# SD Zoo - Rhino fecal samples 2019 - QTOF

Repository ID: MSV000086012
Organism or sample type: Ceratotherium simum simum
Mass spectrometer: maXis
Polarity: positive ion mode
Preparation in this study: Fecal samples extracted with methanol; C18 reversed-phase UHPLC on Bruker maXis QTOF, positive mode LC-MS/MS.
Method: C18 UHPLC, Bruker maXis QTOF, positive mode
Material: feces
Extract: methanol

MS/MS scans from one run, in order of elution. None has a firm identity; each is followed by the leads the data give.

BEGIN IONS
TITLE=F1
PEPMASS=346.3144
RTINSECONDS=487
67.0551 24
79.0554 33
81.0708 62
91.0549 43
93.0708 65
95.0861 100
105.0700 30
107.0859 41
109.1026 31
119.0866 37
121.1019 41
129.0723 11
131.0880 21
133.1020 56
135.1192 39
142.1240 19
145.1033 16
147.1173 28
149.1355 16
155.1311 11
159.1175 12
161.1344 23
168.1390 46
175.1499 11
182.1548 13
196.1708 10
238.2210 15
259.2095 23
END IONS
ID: Candidate ion formulas, none certain: C20H44NOS+ 0.35. Small ions: 161.1344 C12H17+, 142.1240 C8H16NO+, 133.1020 C10H13+, 121.1019 C9H13+, 119.0866 C9H11+, 109.1026 C8H13+, 107.0859 C8H11+, 105.0700 C8H9+, 95.0861 C7H11+, 93.0708 C7H9+, 91.0549 C7H7+, 81.0708 C6H9+, 79.0554 C6H7+, 67.0551 C5H7+. Possible markers: 91.0549 (benzyl or tropylium).

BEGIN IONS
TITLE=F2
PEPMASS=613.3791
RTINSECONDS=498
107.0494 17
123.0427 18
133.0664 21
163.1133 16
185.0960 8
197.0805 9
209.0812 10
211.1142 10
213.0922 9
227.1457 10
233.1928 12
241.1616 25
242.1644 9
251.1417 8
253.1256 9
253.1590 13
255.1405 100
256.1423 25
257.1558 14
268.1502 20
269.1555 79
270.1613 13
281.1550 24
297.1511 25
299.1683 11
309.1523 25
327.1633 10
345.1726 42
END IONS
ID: Small ions: 163.1133 C11H15O+.

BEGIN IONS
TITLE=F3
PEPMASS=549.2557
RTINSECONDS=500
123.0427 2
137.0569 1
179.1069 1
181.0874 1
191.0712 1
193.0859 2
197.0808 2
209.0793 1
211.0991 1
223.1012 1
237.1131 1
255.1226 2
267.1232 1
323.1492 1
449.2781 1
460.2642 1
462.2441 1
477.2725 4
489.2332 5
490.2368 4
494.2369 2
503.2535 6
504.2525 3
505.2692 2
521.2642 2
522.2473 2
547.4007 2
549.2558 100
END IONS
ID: Precursor loses HCN to 522.2473, CO to 521.2642, CO2 to 505.2692, CH2O2 to 503.2535.

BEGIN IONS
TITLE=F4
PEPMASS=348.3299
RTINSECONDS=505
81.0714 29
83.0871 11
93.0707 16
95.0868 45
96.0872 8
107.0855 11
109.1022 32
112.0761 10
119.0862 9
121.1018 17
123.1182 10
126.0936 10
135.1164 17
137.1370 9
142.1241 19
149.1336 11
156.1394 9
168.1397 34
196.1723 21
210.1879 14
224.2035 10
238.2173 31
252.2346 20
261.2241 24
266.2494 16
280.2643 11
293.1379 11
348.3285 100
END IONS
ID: Tentative composition C23H42NO+.
Peak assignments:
- 81.0714 = C6H9+
- 83.0871 = C6H11+
- 93.0707 = C7H9+
- 95.0868 = C7H11+
- 107.0855 = C8H11+
- 109.1022 = C8H13+
- 112.0761 = C6H10NO+
- 119.0862 = C9H11+
- 121.1018 = C9H13+
- 123.1182 = C9H15+
- 135.1164 = C10H15+
- 142.1241 = C8H16NO+
- 149.1336 = C11H17+
- 156.1394 = C9H18NO+
- 168.1397 = C10H18NO+
- 224.2035 = C14H26NO+
- 238.2173 = C15H28NO+
- 252.2346 = C16H30NO+ (loss of C7H12)
- 261.2241 = C18H29O+ (loss of C5H13N)
- 266.2494 = C17H32NO+ (loss of C6H10)
- 280.2643 = C18H34NO+ (loss of C5H8)
- 348.3285 = C23H42NO+ (precursor)

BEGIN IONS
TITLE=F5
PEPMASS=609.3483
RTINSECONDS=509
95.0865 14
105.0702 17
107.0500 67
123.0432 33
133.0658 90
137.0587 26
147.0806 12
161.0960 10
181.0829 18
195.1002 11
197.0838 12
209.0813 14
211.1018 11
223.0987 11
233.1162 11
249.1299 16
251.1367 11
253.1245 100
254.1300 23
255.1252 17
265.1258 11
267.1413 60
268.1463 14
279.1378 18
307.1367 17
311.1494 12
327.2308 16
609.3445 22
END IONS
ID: Small ions: 105.0702 C8H9+, 95.0865 C7H11+.

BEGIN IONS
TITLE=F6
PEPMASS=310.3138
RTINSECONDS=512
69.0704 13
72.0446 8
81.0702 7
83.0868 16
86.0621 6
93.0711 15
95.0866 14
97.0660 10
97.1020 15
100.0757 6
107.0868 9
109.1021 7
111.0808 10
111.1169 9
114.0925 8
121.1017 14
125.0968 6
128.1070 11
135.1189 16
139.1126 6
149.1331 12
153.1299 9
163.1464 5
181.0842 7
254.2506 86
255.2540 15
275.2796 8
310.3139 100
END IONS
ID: Precursor loses C4H8 to 254.2506. Small ions: 114.0925 C6H12NO+, 109.1021 C8H13+, 107.0868 C8H11+, 97.1020 C7H13+, 97.0660 C6H9O+, 95.0866 C7H11+, 93.0711 C7H9+, 83.0868 C6H11+, 81.0702 C6H9+, 72.0446 C3H6NO+, 69.0704 C5H9+.

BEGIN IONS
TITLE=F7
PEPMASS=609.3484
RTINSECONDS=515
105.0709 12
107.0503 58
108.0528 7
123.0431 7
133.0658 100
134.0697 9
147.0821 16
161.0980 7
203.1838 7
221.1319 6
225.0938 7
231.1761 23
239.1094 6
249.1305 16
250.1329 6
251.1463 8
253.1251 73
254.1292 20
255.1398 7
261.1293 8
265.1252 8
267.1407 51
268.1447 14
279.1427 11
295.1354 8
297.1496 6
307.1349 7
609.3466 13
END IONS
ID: Small ions: 107.0503 C7H7O+, 105.0709 C8H9+.

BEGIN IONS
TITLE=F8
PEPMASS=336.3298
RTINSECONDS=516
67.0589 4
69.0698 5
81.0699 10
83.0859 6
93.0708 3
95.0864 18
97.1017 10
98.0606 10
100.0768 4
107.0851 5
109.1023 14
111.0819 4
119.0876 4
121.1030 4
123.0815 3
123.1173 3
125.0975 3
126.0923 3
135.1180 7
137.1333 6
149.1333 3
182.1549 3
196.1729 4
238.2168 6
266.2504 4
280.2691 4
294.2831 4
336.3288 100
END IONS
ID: Tentative composition C22H42NO+.
Peak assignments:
- 69.0698 = C5H9+
- 81.0699 = C6H9+
- 83.0859 = C6H11+
- 93.0708 = C7H9+
- 95.0864 = C7H11+
- 97.1017 = C7H13+
- 98.0606 = C5H8NO+
- 100.0768 = C5H10NO+
- 107.0851 = C8H11+
- 109.1023 = C8H13+
- 111.0819 = C7H11O+
- 121.1030 = C9H13+
- 123.0815 = C8H11O+
- 123.1173 = C9H15+
- 125.0975 = C8H13O+
- 126.0923 = C7H12NO+
- 135.1180 = C10H15+
- 137.1333 = C10H17+
- 149.1333 = C11H17+
- 182.1549 = C11H20NO+
- 238.2168 = C15H28NO+ (loss of C7H14)
- 266.2504 = C17H32NO+ (loss of C5H10)
- 336.3288 = C22H42NO+ (precursor)

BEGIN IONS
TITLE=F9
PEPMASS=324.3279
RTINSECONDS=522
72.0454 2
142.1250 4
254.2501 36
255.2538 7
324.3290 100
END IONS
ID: Tentative composition C21H42NO+.
Peak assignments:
- 72.0454 = C3H6NO+
- 254.2501 = C16H32NO+ (loss of C5H10)
- 324.3290 = C21H42NO+ (precursor)

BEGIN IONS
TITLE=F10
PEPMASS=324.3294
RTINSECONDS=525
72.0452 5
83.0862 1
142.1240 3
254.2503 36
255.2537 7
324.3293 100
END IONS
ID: Tentative composition C21H42NO+.
Peak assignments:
- 72.0452 = C3H6NO+
- 142.1240 = C8H16NO+
- 254.2503 = C16H32NO+ (loss of C5H10)
- 324.3293 = C21H42NO+ (precursor)

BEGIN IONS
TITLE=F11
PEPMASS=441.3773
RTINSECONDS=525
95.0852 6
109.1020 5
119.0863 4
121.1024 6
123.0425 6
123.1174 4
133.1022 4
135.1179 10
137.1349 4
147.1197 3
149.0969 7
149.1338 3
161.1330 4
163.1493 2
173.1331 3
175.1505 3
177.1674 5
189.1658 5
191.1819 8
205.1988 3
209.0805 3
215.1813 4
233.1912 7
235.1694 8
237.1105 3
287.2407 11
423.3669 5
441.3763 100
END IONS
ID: [M+H]+ of C30H48O2, probably 11-oxo-alpha-amyrin, CC1CCC2(C)CCC3(C)C(=CC(=O)C4C5(C)CCC(O)C(C)(C)C5CCC43C)C2C1C. Likely class: Prenol lipids.
Peak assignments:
- 95.0852 = C7H11+
- 109.1020 = C8H13+
- 119.0863 = C9H11+
- 121.1024 = C9H13+
- 123.1174 = C9H15+
- 133.1022 = C10H13+
- 135.1179 = C10H15+
- 149.0969 = C10H13O+
- 149.1338 = C11H17+
- 161.1330 = C12H17+
- 163.1493 = C12H19+
- 173.1331 = C13H17+
- 189.1658 = C14H21+
- 215.1813 = C16H23+
- 233.1912 = C16H25O+
- 235.1694 = C15H23O2+
- 423.3669 = C30H47O+ (loss of H2O)
- 441.3763 = C30H49O2+ (precursor)
Possible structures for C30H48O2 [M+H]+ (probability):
- 11-oxo-alpha-amyrin, CC1CCC2(C)CCC3(C)C(=CC(=O)C4C5(C)CCC(O)C(C)(C)C5CCC43C)C2C1C: 70%
- 11-oxo-beta-amyrin, CC1(C)CCC2(C)CCC3(C)C(=CC(=O)C4C5(C)CCC(O)C(C)(C)C5CCC43C)C2C1: 16%
- none of these: 14%

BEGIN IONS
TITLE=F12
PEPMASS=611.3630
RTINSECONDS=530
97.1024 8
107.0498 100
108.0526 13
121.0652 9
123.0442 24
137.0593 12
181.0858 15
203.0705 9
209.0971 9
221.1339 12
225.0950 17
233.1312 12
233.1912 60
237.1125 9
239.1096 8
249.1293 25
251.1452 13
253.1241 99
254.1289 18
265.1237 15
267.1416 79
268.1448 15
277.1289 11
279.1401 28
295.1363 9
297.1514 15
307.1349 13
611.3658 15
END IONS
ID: Small ions: 97.1024 C7H13+.

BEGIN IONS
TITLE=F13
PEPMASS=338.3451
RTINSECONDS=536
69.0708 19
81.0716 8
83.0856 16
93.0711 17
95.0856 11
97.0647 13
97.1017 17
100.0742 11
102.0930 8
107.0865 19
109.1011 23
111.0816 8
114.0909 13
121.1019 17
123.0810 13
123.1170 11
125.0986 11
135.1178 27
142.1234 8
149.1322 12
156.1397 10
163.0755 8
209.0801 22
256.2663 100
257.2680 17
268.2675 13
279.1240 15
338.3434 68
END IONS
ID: Small ions: 156.1397 C9H18NO+, 135.1178 C10H15+, 123.1170 C9H15+, 121.1019 C9H13+, 111.0816 C7H11O+, 107.0865 C8H11+, 102.0930 C5H12NO+, 97.1017 C7H13+, 95.0856 C7H11+, 93.0711 C7H9+, 83.0856 C6H11+, 69.0708 C5H9+.

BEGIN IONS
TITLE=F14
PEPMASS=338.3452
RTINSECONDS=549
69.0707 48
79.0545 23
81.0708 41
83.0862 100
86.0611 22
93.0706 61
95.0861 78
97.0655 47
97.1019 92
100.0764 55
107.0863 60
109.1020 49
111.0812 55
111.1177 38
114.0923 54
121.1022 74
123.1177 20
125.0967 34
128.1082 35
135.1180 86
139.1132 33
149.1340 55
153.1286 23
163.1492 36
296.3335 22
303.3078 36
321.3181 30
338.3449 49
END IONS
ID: Ion C22H44NO+, likely [M+H]+ of C22H43NO; structure open.
Peak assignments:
- 69.0707 = C5H9+
- 79.0545 = C6H7+
- 81.0708 = C6H9+
- 83.0862 = C6H11+
- 86.0611 = C4H8NO+
- 93.0706 = C7H9+
- 95.0861 = C7H11+
- 97.0655 = C6H9O+
- 97.1019 = C7H13+
- 100.0764 = C5H10NO+
- 107.0863 = C8H11+
- 109.1020 = C8H13+
- 111.0812 = C7H11O+
- 111.1177 = C8H15+
- 114.0923 = C6H12NO+
- 121.1022 = C9H13+
- 123.1177 = C9H15+
- 125.0967 = C8H13O+
- 128.1082 = C7H14NO+
- 135.1180 = C10H15+
- 139.1132 = C9H15O+
- 149.1340 = C11H17+
- 153.1286 = C10H17O+
- 163.1492 = C12H19+
- 296.3335 = C20H42N+ (loss of C2H2O)
- 303.3078 = C22H39+ (loss of H2O + NH3)
- 321.3181 = C22H41O+ (loss of NH3)
- 338.3449 = C22H44NO+ (precursor)

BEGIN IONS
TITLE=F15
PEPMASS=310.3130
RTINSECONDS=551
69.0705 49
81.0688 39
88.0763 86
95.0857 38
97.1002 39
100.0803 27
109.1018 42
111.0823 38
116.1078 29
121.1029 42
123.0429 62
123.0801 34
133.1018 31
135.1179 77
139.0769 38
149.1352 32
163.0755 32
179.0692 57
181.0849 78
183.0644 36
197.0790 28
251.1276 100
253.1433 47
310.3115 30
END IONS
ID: Tentative composition C20H40NO+. A better scan would help confirm this.

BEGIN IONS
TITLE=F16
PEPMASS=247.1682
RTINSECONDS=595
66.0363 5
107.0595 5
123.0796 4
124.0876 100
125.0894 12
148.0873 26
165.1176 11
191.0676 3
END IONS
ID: Tentative composition C12H19N6+.
Peak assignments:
- 107.0595 = C6H7N2+
- 124.0876 = C6H10N3+
- 148.0873 = C8H10N3+ (loss of C4H9N3)

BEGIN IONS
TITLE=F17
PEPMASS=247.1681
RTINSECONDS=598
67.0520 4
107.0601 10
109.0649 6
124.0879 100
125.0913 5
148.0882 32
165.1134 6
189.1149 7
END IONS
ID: Tentative composition C12H19N6+.
Peak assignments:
- 107.0601 = C6H7N2+
- 124.0879 = C6H10N3+
- 148.0882 = C8H10N3+ (loss of C4H9N3)
- 165.1134 = C8H13N4+ (loss of C4H6N2)
- 189.1149 = C10H13N4+ (loss of C2H6N2)

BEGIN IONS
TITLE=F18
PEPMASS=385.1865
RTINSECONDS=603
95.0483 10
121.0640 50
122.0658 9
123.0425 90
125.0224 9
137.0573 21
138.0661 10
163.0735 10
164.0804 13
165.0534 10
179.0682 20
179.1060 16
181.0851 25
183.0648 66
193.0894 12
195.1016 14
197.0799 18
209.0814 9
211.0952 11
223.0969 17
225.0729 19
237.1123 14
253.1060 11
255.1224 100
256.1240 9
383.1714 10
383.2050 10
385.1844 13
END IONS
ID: Probably not a sample metabolite as such: calcium adduct ion, CaC17H33N2O3S+.

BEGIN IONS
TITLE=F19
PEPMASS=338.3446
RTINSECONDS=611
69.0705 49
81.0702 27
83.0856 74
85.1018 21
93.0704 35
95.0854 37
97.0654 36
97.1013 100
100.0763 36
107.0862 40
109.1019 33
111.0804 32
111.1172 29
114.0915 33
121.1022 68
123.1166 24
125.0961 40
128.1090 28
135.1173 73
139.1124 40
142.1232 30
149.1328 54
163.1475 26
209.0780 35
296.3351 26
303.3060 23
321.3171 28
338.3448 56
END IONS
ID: Ion C22H44NO+, likely [M+H]+ of C22H43NO; structure open.
Peak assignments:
- 69.0705 = C5H9+
- 81.0702 = C6H9+
- 83.0856 = C6H11+
- 85.1018 = C6H13+
- 93.0704 = C7H9+
- 95.0854 = C7H11+
- 97.0654 = C6H9O+
- 97.1013 = C7H13+
- 100.0763 = C5H10NO+
- 107.0862 = C8H11+
- 109.1019 = C8H13+
- 111.0804 = C7H11O+
- 111.1172 = C8H15+
- 114.0915 = C6H12NO+
- 121.1022 = C9H13+
- 123.1166 = C9H15+
- 125.0961 = C8H13O+
- 135.1173 = C10H15+
- 139.1124 = C9H15O+
- 142.1232 = C8H16NO+
- 149.1328 = C11H17+
- 163.1475 = C12H19+
- 303.3060 = C22H39+ (loss of H2O + NH3)
- 321.3171 = C22H41O+ (loss of NH3)
- 338.3448 = C22H44NO+ (precursor)
